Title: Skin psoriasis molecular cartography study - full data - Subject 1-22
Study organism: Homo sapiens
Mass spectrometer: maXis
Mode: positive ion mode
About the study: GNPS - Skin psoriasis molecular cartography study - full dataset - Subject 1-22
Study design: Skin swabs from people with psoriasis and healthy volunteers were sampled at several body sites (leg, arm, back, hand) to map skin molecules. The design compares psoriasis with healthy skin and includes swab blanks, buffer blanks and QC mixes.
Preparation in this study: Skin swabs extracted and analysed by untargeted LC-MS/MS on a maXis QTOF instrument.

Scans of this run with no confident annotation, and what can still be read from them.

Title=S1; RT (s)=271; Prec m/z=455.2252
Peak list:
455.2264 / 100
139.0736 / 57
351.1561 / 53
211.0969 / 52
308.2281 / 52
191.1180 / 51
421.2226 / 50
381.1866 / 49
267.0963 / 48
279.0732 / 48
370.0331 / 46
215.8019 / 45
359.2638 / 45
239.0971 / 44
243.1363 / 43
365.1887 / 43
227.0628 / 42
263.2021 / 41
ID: Best ion formula, uncertain: C21H36NaO9+. This ion alone may not settle the call.

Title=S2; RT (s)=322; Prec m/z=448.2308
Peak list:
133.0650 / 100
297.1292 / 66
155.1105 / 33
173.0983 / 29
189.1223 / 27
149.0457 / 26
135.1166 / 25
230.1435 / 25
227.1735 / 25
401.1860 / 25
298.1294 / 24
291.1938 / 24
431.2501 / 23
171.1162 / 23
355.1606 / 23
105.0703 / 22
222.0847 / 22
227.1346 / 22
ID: By mass alone: 135.1166 C10H15+, 105.0703 C8H9+. No formula scored well. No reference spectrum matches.

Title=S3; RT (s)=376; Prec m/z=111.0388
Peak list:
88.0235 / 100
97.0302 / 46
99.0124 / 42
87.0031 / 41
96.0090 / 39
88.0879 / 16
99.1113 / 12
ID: No formula scored well. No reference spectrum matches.

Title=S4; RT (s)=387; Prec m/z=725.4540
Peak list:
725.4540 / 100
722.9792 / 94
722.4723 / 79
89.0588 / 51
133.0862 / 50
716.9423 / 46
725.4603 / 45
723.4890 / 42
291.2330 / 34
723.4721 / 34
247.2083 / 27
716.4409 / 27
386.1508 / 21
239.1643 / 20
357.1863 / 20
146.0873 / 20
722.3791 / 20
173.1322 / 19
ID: By mass alone: 173.1322 C13H17+, 89.0588 C4H9O2+. Often a marker: 89.0588 (polyethylene glycol unit); isomers are possible. No formula scored well. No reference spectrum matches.

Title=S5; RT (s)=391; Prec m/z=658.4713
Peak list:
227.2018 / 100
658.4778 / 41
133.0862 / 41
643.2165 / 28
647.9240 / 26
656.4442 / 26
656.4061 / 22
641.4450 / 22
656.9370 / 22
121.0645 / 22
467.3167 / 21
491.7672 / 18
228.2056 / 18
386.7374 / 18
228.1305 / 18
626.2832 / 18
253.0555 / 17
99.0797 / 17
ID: Mass differences fit NH3 to 641.4450. No formula scored well. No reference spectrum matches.

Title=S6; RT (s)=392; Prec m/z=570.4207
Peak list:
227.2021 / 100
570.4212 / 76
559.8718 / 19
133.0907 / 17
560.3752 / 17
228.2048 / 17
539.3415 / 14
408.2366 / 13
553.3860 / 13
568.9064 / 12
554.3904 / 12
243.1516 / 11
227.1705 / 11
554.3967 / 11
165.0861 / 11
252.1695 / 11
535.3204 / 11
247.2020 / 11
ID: Tentatively CCCCCCCCCCCC(=O)OCCOCCOCCOCCOCCOCCOCCOCCO or a related isomer (C28H56O10, [M+NH4]+).

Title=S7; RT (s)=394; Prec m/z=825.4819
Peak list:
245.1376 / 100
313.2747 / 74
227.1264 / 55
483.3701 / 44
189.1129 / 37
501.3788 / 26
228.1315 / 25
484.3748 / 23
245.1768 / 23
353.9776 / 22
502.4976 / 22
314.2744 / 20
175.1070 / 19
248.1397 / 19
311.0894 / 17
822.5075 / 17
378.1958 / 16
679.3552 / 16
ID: Mass differences fit C12H20O10 to 501.3788. No formula scored well. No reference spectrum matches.

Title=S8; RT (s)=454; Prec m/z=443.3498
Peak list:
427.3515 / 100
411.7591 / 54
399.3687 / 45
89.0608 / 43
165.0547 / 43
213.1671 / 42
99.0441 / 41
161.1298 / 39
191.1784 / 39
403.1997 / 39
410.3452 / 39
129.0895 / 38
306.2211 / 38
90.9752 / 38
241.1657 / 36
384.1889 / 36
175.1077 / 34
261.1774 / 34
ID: Best ion formula, uncertain: C29H47O3+. This scan alone may not settle the call. Much of the strong signal is not assigned to this ion.

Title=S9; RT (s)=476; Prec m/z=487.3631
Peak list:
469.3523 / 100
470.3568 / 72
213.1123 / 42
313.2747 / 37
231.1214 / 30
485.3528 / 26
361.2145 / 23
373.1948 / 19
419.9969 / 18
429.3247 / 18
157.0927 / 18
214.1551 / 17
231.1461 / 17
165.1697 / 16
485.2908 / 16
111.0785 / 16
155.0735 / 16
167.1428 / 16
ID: Ion formula C27H51O7+; adduct and structure open. This scan alone may not settle the call.

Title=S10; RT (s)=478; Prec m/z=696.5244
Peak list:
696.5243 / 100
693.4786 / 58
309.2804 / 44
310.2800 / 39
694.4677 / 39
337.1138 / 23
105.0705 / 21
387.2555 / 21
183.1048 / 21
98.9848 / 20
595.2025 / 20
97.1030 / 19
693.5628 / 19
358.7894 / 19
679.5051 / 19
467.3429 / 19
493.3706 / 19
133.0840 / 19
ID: Best ion formula, uncertain: C36H74NO11+. The call may need more than this one scan.

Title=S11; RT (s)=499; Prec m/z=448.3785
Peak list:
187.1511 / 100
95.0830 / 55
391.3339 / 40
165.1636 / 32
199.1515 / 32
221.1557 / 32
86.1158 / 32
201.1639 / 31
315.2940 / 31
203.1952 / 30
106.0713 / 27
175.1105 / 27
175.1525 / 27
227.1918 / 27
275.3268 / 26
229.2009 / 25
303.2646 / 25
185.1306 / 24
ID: Best ion formula, uncertain: C28H50NO3+. Much of the strong signal is not assigned to this ion.

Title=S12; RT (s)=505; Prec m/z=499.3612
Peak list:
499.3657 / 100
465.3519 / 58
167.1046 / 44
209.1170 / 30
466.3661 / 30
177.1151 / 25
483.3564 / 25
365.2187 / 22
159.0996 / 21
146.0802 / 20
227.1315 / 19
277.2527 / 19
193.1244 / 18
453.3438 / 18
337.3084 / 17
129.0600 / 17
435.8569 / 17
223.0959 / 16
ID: Mass differences fit C6H10O5 to 337.3084. By mass alone: 146.0802 C6H12NO3+. No formula scored well. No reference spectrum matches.

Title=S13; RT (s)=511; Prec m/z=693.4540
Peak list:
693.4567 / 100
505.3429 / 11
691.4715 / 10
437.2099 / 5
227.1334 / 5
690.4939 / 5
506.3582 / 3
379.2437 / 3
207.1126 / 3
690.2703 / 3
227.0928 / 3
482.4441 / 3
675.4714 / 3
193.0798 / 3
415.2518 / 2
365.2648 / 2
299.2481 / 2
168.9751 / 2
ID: Ion formula C37H66NaO10+; adduct and structure open. This ion alone may not settle the call.

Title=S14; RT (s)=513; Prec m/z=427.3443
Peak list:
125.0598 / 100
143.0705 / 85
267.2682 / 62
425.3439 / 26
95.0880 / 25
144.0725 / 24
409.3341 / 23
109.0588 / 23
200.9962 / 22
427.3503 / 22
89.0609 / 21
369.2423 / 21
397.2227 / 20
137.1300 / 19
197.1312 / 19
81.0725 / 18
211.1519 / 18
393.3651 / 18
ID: Best ion formula, uncertain: C25H47O5+. This scan alone may not settle the call.

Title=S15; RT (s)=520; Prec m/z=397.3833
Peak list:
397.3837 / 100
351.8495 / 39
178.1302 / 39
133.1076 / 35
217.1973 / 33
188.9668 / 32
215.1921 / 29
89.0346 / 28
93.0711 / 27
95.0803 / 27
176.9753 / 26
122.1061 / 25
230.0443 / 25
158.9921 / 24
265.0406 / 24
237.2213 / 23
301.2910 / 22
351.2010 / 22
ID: No formula scored well. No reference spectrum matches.

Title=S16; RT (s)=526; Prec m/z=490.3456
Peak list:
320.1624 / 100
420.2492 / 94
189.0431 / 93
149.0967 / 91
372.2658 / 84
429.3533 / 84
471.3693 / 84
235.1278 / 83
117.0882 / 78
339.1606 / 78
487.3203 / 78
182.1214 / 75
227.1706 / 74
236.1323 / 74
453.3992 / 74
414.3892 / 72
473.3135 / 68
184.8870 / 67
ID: By mass alone: 149.0967 C10H13O+. No formula scored well. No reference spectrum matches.

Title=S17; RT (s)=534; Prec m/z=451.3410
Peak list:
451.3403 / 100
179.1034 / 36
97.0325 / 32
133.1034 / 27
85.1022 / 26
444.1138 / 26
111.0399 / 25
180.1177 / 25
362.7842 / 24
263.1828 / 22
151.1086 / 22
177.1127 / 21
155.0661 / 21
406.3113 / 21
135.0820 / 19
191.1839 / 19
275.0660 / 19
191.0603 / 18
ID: Best ion formula, uncertain: C27H47O5+. Much of the strong signal is not assigned to this ion.

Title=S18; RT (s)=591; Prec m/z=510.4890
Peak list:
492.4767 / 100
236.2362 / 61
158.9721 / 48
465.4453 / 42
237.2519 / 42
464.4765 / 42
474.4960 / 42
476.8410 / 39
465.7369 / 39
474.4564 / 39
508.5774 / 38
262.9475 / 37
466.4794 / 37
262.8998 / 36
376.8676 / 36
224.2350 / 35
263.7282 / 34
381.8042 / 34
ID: Best ion formula, uncertain: C32H64NO3+. Much of the strong signal is not assigned to this ion.

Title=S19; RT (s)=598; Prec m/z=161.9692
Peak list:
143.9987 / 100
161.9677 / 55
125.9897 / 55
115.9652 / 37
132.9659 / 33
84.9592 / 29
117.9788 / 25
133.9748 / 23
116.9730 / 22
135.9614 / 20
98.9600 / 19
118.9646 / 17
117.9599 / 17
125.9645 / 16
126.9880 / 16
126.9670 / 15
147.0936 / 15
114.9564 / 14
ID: Likely inorganic or metal-containing ion. This scan alone may not settle the call.
